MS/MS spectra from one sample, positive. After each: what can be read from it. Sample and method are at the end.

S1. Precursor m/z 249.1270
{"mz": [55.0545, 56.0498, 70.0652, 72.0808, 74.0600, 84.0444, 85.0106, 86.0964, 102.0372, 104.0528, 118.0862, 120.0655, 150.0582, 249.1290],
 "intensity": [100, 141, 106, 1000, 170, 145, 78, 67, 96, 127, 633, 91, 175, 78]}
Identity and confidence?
Likely CSCCC(NC(=O)C(N)C(C)C)C(=O)O or a close isomer (C10H20N2O3S, [M+H]+). Likely class: Carboxylic acids and derivatives. Observed at 24 s.
Peak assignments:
249.1290 = C10H21N2O3S+ precursor
150.0582 = C5H12NO2S+
120.0655 = C4H10NO3+
118.0862 = C5H12NO2+
104.0528 = C4H10NS+
102.0372 = C4H8NS+
86.0964 = C5H12N+
85.0106 = C4H5S+
84.0444 = C4H6NO+
74.0600 = C3H8NO+
72.0808 = C4H10N+
70.0652 = C4H8N+
56.0498 = C3H6N+
55.0545 = C4H7+
Ranked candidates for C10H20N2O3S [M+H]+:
0.76 CSCCC(NC(=O)C(N)C(C)C)C(=O)O
0.24 something else

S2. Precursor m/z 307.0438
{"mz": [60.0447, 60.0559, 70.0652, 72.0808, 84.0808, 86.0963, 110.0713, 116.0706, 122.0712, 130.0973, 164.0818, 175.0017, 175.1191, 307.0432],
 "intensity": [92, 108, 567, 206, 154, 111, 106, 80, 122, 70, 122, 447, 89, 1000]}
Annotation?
Precursor loses C5H8O4 to 175.0017. Tentative formulas, best first: C8H12N4O7P+, score 0.55. Top candidate: [M+H]+ of C8H11N4O7P. Assuming C8H12N4O7P+: fragment formulas: 164.0818 C8H10N3O+, 130.0973 C5H12N3O+, 122.0712 C6H8N3+, 116.0706 C5H10NO2+, 110.0713 C5H8N3+, 86.0963 C5H12N+, 84.0808 C5H10N+, 72.0808 C4H10N+, 70.0652 C4H8N+, 60.0447 C2H6NO+. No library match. Observed at 24 s.

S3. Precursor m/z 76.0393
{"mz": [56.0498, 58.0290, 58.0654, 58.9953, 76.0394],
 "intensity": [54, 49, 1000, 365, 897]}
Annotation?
The ion is C2H6NO2+. Much of the strong signal is not assigned to this ion. Observed at 25 s.

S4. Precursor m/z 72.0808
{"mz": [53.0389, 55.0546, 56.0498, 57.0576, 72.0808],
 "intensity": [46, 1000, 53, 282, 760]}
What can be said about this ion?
The ion is C4H10N+. Possibly formed in the source. Observed at 26 s.
Peak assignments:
72.0808 = C4H10N+ precursor
56.0498 = C3H6N+
55.0546 = C4H7+

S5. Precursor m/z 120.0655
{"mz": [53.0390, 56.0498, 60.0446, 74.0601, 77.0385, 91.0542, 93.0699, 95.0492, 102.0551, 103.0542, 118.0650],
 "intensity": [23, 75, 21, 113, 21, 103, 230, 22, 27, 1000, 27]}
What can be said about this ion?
Ion C4H10NO3+, likely [M+H]+ of C4H9NO3; structure open. Observed at 28 s.

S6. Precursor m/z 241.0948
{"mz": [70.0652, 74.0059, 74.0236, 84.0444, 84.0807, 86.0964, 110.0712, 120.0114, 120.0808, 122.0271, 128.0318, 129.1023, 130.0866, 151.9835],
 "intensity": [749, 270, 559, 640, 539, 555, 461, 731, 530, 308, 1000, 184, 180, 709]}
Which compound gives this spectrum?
Ion C9H18KN2O3+, likely [M+K]+ of C9H18N2O3; structure open. Likely class: Carboxylic acids and derivatives. Another ion of the same compound would help confirm this. Observed at 29 s.
Peak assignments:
130.0866 = C6H12NO2+
129.1023 = C6H13N2O+
120.0808 = C8H10N+
86.0964 = C5H12N+
84.0807 = C5H10N+
84.0444 = C4H6NO+
74.0236 = C2H4NO2+
70.0652 = C4H8N+

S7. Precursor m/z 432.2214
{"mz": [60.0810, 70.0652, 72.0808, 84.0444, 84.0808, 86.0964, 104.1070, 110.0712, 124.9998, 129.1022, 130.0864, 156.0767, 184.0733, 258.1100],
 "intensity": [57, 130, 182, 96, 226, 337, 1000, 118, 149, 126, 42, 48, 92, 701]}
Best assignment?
Tentative composition C20H34NO9+. This spectrum alone may not be enough to confirm it. Observed at 29 s.
Peak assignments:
258.1100 = C12H18O6+•

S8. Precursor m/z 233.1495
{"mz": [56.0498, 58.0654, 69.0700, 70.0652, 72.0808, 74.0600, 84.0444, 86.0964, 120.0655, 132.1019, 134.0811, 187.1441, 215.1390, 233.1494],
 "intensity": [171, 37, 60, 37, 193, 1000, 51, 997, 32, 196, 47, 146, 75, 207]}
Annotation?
Ion C10H21N2O4+, likely [M+H]+ of C10H20N2O4; structure open. Likely class: Carboxylic acids and derivatives. Observed at 30 s.
Peak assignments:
233.1494 = C10H21N2O4+ precursor
215.1390 = C10H19N2O3+
187.1441 = C9H19N2O2+
134.0811 = C5H12NO3+
132.1019 = C6H14NO2+
86.0964 = C5H12N+
84.0444 = C4H6NO+
74.0600 = C3H8NO+
72.0808 = C4H10N+
69.0700 = C5H9+
56.0498 = C3H6N+
Ranked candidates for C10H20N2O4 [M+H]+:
0.30 Threonylleucine, CC(C)CC(NC(=O)C(N)C(C)O)C(=O)O
0.10 Thr-Ile, CCC(C)C(NC(=O)C(N)C(C)O)C(=O)O
0.60 something else

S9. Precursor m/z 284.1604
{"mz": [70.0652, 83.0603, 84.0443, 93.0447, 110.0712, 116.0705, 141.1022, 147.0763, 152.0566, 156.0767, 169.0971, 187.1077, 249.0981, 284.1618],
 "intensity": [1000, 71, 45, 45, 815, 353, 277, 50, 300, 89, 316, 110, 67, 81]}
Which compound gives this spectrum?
[M+H]+ of C13H21N3O4; a weak lead is Pro-Ala-Pro, CC(NC(=O)C1CCCN1)C(=O)N1CCCC1C(=O)O or something close to it. Likely class: Polypeptides. Observed at 30 s.
Peak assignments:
284.1618 = C13H22N3O4+ precursor
187.1077 = C8H15N2O3+
169.0971 = C8H13N2O2+
156.0767 = C6H10N3O2+
147.0763 = C5H11N2O3+
141.1022 = C7H13N2O+
116.0705 = C5H10NO2+
110.0712 = C5H8N3+
93.0447 = C5H5N2+
84.0443 = C4H6NO+
83.0603 = C4H7N2+
70.0652 = C4H8N+
Ranked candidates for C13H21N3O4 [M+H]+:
0.65 Pro-Ala-Pro, CC(NC(=O)C1CCCN1)C(=O)N1CCCC1C(=O)O
0.35 something else

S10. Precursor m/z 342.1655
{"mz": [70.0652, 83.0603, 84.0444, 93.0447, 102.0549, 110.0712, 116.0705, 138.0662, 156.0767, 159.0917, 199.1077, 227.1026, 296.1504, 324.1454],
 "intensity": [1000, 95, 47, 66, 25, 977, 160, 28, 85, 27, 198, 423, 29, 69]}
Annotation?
Likely Pro-Glu-Pro, O=C(O)CCC(NC(=O)C1CCCN1)C(=O)N1CCCC1C(=O)O or a close isomer (C15H23N3O6, [M+H]+). Likely class: Polypeptides. Observed at 31 s.
Peak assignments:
227.1026 = C10H15N2O4+
199.1077 = C9H15N2O3+
156.0767 = C6H10N3O2+
116.0705 = C5H10NO2+
110.0712 = C5H8N3+
93.0447 = C5H5N2+
84.0444 = C4H6NO+
83.0603 = C4H7N2+
70.0652 = C4H8N+
Ranked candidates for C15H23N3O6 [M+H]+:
0.70 Pro-Glu-Pro, O=C(O)CCC(NC(=O)C1CCCN1)C(=O)N1CCCC1C(=O)O
0.30 something else

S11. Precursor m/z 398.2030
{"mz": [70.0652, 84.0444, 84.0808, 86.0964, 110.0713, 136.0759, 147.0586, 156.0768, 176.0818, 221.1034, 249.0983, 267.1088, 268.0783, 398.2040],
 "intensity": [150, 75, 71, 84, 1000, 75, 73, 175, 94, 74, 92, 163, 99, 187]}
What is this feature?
Ion C17H28N5O6+, likely [M+H]+ of C17H27N5O6; structure open. Likely class: Polypeptides. Observed at 32 s.
Peak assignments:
398.2040 = C17H28N5O6+ precursor
267.1088 = C11H15N4O4+
249.0983 = C11H13N4O3+
221.1034 = C10H13N4O2+
176.0818 = C9H10N3O+
156.0768 = C6H10N3O2+
136.0759 = C8H10NO+
110.0713 = C5H8N3+
86.0964 = C5H12N+
84.0808 = C5H10N+
84.0444 = C4H6NO+
70.0652 = C4H8N+
Ranked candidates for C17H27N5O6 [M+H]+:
0.08 CCC(C)C(NC(=O)C(CCC(=O)O)NC(=O)C(N)Cc1cnc[nH]1)C(=O)O
0.06 CC(C)CC(NC(=O)C(CCC(=O)O)NC(=O)C(N)Cc1cnc[nH]1)C(=O)O
0.86 something else

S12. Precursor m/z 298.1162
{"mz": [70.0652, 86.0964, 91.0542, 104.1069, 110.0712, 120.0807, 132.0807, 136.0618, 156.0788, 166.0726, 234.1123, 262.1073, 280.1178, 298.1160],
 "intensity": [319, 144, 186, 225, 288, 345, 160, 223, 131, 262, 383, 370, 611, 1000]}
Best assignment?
Low-mass fragments fit 166.0726 C6H8N5O+, 136.0618 C5H6N5+, 132.0807 C9H10N+, 120.0807 C8H10N+, 110.0712 C5H8N3+, 104.1069 C5H14NO+, 91.0542 C7H7+, 86.0964 C5H12N+, 70.0652 C4H8N+. Commonly read as 136.0618 (protonated adenine), 120.0807 (phenylalanine immonium), 110.0712 (histidine immonium), though other structures fit. Formula: undetermined. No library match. Observed at 33 s.

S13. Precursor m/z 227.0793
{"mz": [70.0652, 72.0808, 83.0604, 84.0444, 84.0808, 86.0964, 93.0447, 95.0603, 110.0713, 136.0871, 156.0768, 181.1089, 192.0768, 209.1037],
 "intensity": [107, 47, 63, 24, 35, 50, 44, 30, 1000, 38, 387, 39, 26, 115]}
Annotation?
Tentative composition C8H16KN2O3+. Another ion of the same compound would help confirm this. Observed at 34 s.

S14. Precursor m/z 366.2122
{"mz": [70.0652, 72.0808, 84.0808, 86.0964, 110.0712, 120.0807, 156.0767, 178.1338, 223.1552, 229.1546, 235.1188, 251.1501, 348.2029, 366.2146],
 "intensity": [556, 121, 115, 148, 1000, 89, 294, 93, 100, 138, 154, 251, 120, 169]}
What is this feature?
[M+H]+ of C17H27N5O4; a weak lead is CCC(C)C(N)C(=O)NC(Cc1cnc[nH]1)C(=O)N1CCCC1C(=O)O or something close to it. Observed at 34 s.
Peak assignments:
366.2146 = C17H28N5O4+ precursor
348.2029 = C17H26N5O3+
251.1501 = C12H19N4O2+
235.1188 = C11H15N4O2+
229.1546 = C11H21N2O3+
223.1552 = C11H19N4O+
178.1338 = C10H16N3+
156.0767 = C6H10N3O2+
120.0807 = C8H10N+
110.0712 = C5H8N3+
86.0964 = C5H12N+
84.0808 = C5H10N+
72.0808 = C4H10N+
70.0652 = C4H8N+
Ranked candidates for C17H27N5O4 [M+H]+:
0.08 CC(C)CC(N)C(=O)NC(Cc1cnc[nH]1)C(=O)N1CCCC1C(=O)O
0.06 CCC(C)C(N)C(=O)NC(Cc1cnc[nH]1)C(=O)N1CCCC1C(=O)O
0.86 something else

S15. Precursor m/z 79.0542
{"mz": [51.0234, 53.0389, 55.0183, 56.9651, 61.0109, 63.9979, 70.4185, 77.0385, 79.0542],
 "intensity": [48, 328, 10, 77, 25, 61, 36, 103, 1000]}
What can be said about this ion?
The ion is C6H7+. Possibly formed in the source. Observed at 34 s.
Peak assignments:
79.0542 = C6H7+ precursor
53.0389 = C4H5+
51.0234 = C4H3+

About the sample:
Species: Mus musculus
Mass spectrometer: Q Exactive
Distance from anus: 50 cm
Material: small intestine tissue
Method: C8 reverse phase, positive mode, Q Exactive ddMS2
Setting: duodenum
Time: 12 days post infection
Treatment: uninfected control
Health: healthy
Title: Mice GIMap Small-Intestine Positive
Repository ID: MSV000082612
